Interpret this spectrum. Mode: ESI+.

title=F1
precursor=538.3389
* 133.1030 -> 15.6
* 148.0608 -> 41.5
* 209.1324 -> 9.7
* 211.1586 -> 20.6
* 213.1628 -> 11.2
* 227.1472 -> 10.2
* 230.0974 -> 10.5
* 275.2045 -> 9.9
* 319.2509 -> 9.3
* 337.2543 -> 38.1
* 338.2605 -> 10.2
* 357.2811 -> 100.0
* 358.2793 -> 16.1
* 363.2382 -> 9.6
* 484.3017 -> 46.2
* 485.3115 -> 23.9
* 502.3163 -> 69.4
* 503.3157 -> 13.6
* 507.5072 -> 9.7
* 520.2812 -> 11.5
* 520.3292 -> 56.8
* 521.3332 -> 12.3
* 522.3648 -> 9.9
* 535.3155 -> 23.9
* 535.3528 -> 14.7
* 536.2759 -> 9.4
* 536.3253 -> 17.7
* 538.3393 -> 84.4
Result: Likely Glu-CA, CC(CCC(=O)NC(CCC(=O)O)C(=O)O)C1CCC2C3C(O)CC4CC(O)CCC4(C)C3CC(O)C12C or a close isomer (C29H47NO8, [M+H]+). Class: Steroids and steroid derivatives. (p = 0.79). Eluted at 5.1 min.
Peak formulas, by exact mass: m/z 133.1030 C10H13+ | m/z 148.0608 C5H10NO4+ | m/z 209.1324 C16H17+ | m/z 230.0974 C17H12N+ | m/z 319.2509 C17H35O5+ | m/z 357.2811 C24H37O2+ | m/z 363.2382 C18H35O7+ | m/z 485.3115 C26H45O8+ | m/z 502.3163 C29H44NO6+ | m/z 520.3292 C29H46NO7+ | m/z 538.3393 precursor
Chance of each structure for C29H47NO8 [M+H]+: Glu-CA, CC(CCC(=O)NC(CCC(=O)O)C(=O)O)C1CCC2C3C(O)CC4CC(O)CCC4(C)C3CC(O)C12C 22% | CC(CCC(=O)O)C1CCC2C3C(O)CC4CC(NC(CCC(=O)O)C(=O)O)CCC4(C)C3CC(O)C12C (in silico) 4% | other 74%

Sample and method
Source: Mus musculus
Acquired on: maXis
Preparation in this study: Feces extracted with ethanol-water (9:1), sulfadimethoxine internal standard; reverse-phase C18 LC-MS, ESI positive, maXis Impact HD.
This injection: strain: C57Bl/6; treatment: high-fat diet; extract: ethanol-water (9:1); health: NASH, obese, no b or t cells; genotype: Rag1 knockout; antibiotics: none; method: reverse phase C18, ESI positive, maXis Impact HD; material: feces; time: 11 months
Title: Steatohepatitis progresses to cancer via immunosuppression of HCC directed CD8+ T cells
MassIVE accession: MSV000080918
